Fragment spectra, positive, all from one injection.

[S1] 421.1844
strong (>30%): 421.185 [C22H29O8+ precursor] 153.054 [C8H9O3+]
medium (5-30%): 275.128 [C16H19O4+ (loss of C6H10O4)] 163.075 [C10H11O2+] 121.064 [C8H9O+] 205.122 [C13H17O2+] 287.129
weak (<5%): 233.117 [C14H17O3+ (loss of C8H12O5)] 95.085 [C7H11+] 173.095 69.070 [C5H9+]
Call: C22H29O8+; most likely C22H28O8 as [M+H]+. No structure assigned. RT = 0.2 min.
Possible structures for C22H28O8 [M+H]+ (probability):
- Aspertetranone C, Cc1oc(=O)c2c(c1C)OC1(C)C(C2)C(C)C2(O)CC(=O)C(C)(C)C(=O)C2(O)C1O, p=0.08
- Emerone A, Cc1oc(=O)c2c(c1C)OC1(C)C(O)C(=O)C3(O)C(C)(C)C(=O)CC3(O)C(C)C1C2, p=0.07
- something else, p=0.85

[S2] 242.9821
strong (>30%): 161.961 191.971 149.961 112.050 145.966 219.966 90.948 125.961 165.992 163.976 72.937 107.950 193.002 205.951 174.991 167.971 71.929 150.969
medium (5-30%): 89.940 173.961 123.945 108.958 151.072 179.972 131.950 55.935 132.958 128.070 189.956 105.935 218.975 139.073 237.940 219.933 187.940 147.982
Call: Likely inorganic or metal-containing ion. RT = 0.3 min

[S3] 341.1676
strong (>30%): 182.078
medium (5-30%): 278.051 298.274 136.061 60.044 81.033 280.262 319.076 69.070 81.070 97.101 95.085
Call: Low-mass fragments fit 136.061 C5H6N5+, 97.101 C7H13+, 95.085 C7H11+, 81.070 C6H9+, 81.033 C5H5O+, 69.070 C5H9+, 60.044 C2H6NO+. RT = 0.6 min

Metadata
Species: Alternaria
Acquired on: Q Exactive
Study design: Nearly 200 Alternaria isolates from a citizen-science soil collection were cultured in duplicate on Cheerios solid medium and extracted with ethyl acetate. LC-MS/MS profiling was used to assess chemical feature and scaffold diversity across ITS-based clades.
Extract: ethyl acetate
Method: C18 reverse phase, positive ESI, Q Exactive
Time: 3 weeks
Material: fungal culture extract
Dataset: Chemical and Genetic Fungal Diversity
Keywords: LCMS, ALTERNARIA
